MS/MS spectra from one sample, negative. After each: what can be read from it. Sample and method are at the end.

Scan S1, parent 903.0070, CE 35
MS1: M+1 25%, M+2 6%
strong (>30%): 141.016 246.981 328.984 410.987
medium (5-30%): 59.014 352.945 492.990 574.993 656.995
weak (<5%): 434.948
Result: Probably not a sample metabolite as such: salt cluster ion, C20H33O24Na9K-. Estimated probability 0.76. It comes off at 445 s.

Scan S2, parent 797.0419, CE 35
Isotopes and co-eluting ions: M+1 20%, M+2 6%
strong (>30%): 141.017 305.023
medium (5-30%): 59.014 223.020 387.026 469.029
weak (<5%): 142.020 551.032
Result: Probably not a sample metabolite as such: salt cluster ion, C20H30O20Na9-. Estimated probability 0.82. It comes off at 445 s.

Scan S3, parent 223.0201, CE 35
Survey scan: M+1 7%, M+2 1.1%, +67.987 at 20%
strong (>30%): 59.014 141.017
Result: Probably not a sample metabolite as such: salt cluster ion, C6H9O6Na2-. Estimated probability 0.97. It comes off at 446 s.

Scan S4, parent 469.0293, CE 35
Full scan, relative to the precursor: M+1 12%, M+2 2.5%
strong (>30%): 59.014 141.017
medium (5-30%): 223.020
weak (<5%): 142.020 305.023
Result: Probably not a sample metabolite as such: salt cluster ion, C12H18O12Na5-. Estimated probability 0.92. It comes off at 446 s.

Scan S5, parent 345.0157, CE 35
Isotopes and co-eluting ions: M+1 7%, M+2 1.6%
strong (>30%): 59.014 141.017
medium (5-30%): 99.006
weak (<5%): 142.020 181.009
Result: Probably not a sample metabolite as such: salt cluster ion, C8H13O9Na4-. Estimated probability 0.91. It comes off at 447 s.

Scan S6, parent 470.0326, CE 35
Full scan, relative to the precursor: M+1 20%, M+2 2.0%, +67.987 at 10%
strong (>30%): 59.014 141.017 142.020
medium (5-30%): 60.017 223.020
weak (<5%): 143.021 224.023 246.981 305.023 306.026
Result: Probably not a sample metabolite as such: magnesium adduct ion, MgC18H15O12Na-. Estimated probability 0.59. It comes off at 447 s.

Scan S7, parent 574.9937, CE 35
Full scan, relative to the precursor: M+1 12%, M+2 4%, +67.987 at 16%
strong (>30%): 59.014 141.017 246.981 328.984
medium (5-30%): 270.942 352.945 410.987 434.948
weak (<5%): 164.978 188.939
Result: Reads as inorganic or metal-containing ion. Estimated probability 0.80. It comes off at 447 s.

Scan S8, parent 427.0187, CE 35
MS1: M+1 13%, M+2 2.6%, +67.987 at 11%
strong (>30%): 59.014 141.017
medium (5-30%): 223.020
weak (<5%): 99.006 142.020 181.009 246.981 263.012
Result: Probably not a sample metabolite as such: salt cluster ion, C10H16O11Na5-. Estimated probability 0.88. It comes off at 447 s.

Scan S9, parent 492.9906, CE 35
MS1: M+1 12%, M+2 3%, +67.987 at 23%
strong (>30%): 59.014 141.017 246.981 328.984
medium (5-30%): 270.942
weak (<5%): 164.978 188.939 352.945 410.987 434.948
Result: Reads as inorganic or metal-containing ion. Estimated probability 0.80. It comes off at 447 s.

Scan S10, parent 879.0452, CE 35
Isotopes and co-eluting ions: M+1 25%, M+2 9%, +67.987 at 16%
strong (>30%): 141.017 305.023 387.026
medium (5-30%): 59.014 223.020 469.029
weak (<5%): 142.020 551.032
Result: Probably not a sample metabolite as such: salt cluster ion, C22H33O22Na10-. Estimated probability 0.92. It comes off at 447 s.

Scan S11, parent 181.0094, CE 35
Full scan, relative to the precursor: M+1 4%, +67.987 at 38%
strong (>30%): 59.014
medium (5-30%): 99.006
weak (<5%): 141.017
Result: Probably not a sample metabolite as such: salt cluster ion, C4H7O5Na2-. Estimated probability 0.97. It comes off at 448 s.

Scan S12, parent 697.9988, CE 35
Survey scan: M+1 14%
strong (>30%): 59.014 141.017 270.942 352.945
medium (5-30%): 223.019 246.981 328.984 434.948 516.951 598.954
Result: Reads as inorganic or metal-containing ion. Estimated probability 0.80. It comes off at 448 s.

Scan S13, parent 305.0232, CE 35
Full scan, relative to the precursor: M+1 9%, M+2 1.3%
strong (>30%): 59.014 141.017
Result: Probably not a sample metabolite as such: salt cluster ion, C8H12O8Na3-. Estimated probability 0.97. It comes off at 448 s.

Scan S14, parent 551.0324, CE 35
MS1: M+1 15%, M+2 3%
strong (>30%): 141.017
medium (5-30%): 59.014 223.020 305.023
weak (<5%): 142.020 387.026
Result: Probably not a sample metabolite as such: salt cluster ion, C14H21O14Na6-. Estimated probability 0.94. It comes off at 448 s.

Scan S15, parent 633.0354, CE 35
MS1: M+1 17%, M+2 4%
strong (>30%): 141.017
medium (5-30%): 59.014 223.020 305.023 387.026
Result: Probably not a sample metabolite as such: salt cluster ion, C16H24O16Na7-. Estimated probability 0.73. It comes off at 448 s.

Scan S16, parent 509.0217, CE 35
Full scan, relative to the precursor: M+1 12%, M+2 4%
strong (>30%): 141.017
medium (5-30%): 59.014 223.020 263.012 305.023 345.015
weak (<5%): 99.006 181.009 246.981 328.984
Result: Probably not a sample metabolite as such: salt cluster ion, C12H19O13Na6-. Estimated probability 0.65. It comes off at 449 s.

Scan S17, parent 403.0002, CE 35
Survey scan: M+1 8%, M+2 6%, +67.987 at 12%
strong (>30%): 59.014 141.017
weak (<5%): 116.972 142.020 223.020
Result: Probably not a sample metabolite as such: salt cluster ion, C8H15O12PNa3-. Estimated probability 0.97. It comes off at 449 s.

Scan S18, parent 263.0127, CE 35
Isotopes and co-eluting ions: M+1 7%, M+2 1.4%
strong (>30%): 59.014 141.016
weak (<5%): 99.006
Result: Probably not a sample metabolite as such: salt cluster ion, C6H10O7Na3-. Estimated probability 0.97. It comes off at 450 s.

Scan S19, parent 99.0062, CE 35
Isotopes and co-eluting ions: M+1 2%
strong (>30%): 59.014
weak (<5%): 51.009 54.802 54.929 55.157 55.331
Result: Probably not a sample metabolite as such: salt cluster ion, C2H4O3Na-. This scan alone may not settle the call. Estimated probability 0.95. It comes off at 451 s.

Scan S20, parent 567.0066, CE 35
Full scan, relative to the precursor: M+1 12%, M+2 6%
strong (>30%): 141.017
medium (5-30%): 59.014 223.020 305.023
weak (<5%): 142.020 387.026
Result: Probably not a sample metabolite as such: salt cluster ion, C12H21O16PNa5-. Estimated probability 0.65. It comes off at 451 s.

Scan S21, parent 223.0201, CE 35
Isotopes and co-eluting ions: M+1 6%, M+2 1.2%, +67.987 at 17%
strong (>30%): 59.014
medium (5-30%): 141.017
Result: Probably not a sample metabolite as such: salt cluster ion, C6H9O6Na2-. Estimated probability 0.97. It comes off at 451 s.

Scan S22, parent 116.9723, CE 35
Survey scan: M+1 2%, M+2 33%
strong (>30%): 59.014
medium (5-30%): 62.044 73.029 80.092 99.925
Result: No confident formula. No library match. It comes off at 455 s.

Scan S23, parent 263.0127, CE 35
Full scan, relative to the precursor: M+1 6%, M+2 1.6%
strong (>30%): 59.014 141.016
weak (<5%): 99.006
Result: Probably not a sample metabolite as such: salt cluster ion, C6H10O7Na3-. Estimated probability 0.97. It comes off at 455 s.

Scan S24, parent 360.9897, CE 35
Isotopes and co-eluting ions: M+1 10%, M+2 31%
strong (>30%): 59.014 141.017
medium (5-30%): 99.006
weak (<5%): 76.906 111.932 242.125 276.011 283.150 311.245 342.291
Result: Probably not a sample metabolite as such: salt cluster ion, C8H13O9Na3K-. Estimated probability 0.94. It comes off at 456 s.

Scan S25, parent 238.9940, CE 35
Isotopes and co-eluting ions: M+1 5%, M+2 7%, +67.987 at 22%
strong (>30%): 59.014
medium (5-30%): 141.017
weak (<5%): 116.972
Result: Probably not a sample metabolite as such: salt cluster ion, C4H9O8PNa-. Estimated probability 0.97. It comes off at 456 s.

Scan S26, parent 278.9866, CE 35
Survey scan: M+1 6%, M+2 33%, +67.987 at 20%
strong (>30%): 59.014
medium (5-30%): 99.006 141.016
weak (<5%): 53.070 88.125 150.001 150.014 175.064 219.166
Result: Probably not a sample metabolite as such: salt cluster ion, C4H10O9PNa2-. Estimated probability 0.97. It comes off at 456 s.

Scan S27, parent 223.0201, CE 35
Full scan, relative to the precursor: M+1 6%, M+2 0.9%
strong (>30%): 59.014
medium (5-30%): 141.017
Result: Probably not a sample metabolite as such: salt cluster ion, C6H9O6Na2-. Estimated probability 0.97. It comes off at 457 s.

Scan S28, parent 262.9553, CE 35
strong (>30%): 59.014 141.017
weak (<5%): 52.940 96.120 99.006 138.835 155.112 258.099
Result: Probably not a sample metabolite as such: salt cluster ion, C4H6O8ClNa2-. Estimated probability 0.97. The spectrum may be mixed. It comes off at 458 s.

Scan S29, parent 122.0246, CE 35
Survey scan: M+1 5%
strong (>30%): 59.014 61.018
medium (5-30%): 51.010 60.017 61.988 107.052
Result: Ion formula probably C6H4NO2-. It comes off at 459 s.

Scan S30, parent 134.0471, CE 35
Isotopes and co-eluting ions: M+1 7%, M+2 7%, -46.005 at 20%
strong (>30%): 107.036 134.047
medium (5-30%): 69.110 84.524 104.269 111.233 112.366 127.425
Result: The ion is C5H4N5-. This scan alone may not settle the call. It comes off at 459 s.

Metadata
Species: Vibrio cholerae
Mass spectrometer: Thermo Fusion Orbitrap
Run details: method: hilic neg; strain: N16961 background; material: bacterial cells; factor: mutanat; sample source: Bacterial origin
Data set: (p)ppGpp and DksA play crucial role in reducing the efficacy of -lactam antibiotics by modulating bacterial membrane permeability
